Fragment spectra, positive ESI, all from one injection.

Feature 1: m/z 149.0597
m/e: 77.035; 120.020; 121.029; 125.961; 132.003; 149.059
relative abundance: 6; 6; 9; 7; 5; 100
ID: Likely formula C9H8O2 ([M+H]+, ion C9H9O2+). Retention 0.6 min.

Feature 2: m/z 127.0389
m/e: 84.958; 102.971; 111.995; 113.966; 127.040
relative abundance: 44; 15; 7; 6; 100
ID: Best ion formula, uncertain: C6H7O3+. This scan alone may not settle the call. Retention 0.6 min.

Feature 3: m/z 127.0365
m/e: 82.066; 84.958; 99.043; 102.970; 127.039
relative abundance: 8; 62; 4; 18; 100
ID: Reads as inorganic or metal-containing ion. Confidence 0.80. Retention 1.6 min.

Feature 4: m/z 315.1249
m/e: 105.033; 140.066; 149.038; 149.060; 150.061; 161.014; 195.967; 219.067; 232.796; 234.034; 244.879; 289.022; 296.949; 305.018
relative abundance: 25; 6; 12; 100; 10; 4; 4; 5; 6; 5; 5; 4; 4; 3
label: C7H5O+ benzoyl; -; -; C9H9O2+ (piece *CCOC(=O)c1ccccc1); -; -; -; C12H11O4+ (C6H8O lost); -; -; -; -; -; -
ID: [M+H]+ of C18H18O5, probably Diethylene glycol dibenzoate, O=C(OCCOCCOC(=O)c1ccccc1)c1ccccc1. This scan alone may not settle the call. Confidence 0.77. Retention 2.0 min.
Ranked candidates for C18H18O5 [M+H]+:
Diethylene glycol dibenzoate, O=C(OCCOCCOC(=O)c1ccccc1)c1ccccc1, p=77%
other, p=23%

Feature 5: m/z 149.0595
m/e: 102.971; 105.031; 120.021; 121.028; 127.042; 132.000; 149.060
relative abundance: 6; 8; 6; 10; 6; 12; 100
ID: Likely formula C9H8O2 ([M+H]+, ion C9H9O2+). Retention 2.2 min.

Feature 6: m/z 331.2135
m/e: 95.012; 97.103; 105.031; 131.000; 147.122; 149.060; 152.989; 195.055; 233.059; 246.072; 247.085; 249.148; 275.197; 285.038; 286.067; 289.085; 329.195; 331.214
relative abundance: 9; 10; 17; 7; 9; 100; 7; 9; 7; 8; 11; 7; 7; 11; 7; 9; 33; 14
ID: Ranked ion formulas (unconfirmed): C17H31O6+, score 0.09. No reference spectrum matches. Retention 2.8 min.

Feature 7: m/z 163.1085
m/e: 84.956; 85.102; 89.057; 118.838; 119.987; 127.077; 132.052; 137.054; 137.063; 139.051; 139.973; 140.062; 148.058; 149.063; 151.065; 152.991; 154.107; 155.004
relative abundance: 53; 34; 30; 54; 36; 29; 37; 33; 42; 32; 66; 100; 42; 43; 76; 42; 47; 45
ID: Fragments with one fitting formula: 85.102 C6H13+. No confident formula. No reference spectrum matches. Retention 3.4 min.

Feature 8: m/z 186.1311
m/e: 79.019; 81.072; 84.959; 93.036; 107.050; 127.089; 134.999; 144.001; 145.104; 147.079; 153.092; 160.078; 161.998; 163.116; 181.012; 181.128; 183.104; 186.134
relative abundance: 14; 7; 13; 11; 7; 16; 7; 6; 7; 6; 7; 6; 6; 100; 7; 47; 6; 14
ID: No confident formula. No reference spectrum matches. Retention 3.7 min.

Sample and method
MS platform: impact
Study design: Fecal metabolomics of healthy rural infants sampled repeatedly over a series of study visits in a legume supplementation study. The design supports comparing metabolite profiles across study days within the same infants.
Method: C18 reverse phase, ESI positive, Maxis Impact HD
Run type: blank
Data set: Malawi Legume Study
